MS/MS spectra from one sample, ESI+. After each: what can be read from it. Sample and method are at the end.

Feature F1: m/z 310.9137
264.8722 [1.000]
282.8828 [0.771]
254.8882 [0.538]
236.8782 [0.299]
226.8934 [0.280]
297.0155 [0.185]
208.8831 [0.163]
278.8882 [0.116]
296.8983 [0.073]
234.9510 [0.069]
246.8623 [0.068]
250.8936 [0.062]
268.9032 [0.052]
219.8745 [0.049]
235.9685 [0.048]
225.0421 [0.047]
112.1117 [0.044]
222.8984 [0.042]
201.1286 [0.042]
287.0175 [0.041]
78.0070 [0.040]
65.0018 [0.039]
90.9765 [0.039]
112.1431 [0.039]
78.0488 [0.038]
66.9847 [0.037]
Reads as inorganic or metal-containing ion. It comes off at 1551 s.

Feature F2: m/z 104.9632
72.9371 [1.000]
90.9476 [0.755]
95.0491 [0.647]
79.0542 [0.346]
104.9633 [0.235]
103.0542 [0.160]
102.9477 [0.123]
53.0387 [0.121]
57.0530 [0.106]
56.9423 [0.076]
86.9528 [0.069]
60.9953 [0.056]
Probably not a sample metabolite as such: iron adduct ion, FeCH5O2+. It comes off at 1552 s.

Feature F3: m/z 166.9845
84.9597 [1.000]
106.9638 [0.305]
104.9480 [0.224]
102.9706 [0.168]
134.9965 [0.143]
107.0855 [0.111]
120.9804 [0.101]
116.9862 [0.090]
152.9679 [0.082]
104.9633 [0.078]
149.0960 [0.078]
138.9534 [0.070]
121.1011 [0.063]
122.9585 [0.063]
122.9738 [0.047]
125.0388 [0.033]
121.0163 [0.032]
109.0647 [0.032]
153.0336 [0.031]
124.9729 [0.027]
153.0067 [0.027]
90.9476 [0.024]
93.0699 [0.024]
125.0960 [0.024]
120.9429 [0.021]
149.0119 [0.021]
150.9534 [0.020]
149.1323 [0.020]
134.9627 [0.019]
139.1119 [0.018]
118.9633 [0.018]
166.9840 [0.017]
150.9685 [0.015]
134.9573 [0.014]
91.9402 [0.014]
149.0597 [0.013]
Reads as inorganic or metal-containing ion. A better scan would help confirm this. It comes off at 1552 s.

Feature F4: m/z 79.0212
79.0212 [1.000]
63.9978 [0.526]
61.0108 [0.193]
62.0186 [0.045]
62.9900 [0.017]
[M+H]+ of C2H6OS: Dimethyl sulfoxide, C[S+](C)[O-]. It comes off at 1554 s.
Fragment ions: 61.0108 C2H5S+ (H2O lost); 79.0212 C2H7OS+ precursor
Possible structures for C2H6OS [M+H]+ (probability): Dimethyl sulfoxide, C[S+](C)[O-] (90%); something else (10%)

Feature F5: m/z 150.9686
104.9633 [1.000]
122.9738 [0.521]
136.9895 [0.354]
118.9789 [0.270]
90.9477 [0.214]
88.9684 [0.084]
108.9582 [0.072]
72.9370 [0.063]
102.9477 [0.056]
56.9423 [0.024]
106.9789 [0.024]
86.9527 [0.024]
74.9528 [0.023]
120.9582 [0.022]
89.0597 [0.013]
Reads as inorganic or metal-containing ion. It comes off at 1554 s.

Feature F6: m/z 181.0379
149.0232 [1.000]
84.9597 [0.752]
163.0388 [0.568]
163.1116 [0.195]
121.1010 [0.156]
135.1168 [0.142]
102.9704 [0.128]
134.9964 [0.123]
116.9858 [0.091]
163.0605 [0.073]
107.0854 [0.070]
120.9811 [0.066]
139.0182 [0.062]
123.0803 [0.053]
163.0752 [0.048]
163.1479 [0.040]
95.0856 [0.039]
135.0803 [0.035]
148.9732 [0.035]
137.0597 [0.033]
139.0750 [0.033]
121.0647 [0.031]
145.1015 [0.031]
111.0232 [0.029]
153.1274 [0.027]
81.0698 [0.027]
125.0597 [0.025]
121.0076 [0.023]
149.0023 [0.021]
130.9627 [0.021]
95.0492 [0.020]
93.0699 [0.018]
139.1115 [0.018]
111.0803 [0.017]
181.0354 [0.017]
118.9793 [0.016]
Probably not a sample metabolite as such: calcium adduct ion, CaC4H13O5+. It comes off at 1556 s.

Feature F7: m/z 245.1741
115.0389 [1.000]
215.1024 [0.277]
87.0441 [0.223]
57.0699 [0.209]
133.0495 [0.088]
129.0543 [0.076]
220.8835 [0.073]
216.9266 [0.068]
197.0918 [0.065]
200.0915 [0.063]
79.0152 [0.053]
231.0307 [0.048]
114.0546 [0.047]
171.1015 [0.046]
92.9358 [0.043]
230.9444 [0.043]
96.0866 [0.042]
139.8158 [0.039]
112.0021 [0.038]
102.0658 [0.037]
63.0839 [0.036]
Candidate ion formulas, none certain: C13H25O4+ (score 0.20, explains 44%). Small ions: 115.0389 C5H7O3+, 87.0441 C4H7O2+, 57.0699 C4H9+. It comes off at 1556 s.

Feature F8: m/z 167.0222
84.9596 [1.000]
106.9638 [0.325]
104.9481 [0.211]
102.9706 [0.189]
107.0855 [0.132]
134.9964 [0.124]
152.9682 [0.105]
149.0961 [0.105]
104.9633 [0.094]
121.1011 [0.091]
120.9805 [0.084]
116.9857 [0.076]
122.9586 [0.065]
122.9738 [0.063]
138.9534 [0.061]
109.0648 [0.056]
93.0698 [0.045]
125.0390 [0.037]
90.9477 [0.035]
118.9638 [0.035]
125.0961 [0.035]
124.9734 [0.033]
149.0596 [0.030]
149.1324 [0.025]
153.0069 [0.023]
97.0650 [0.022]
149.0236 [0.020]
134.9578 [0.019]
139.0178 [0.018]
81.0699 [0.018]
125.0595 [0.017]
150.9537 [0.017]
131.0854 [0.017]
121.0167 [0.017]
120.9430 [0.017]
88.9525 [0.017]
Reads as inorganic or metal-containing ion. It comes off at 1557 s.

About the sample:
Acquired on: Q Exactive HF
Study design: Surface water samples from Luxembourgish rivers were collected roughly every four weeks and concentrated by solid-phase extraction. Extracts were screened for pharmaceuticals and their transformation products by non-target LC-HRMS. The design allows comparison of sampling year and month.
Setting: river, Luxembourg monitoring
Extract: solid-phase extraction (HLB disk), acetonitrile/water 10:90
Material: river surface water
Method: LC-HRMS Q Exactive HF, positive mode
Study: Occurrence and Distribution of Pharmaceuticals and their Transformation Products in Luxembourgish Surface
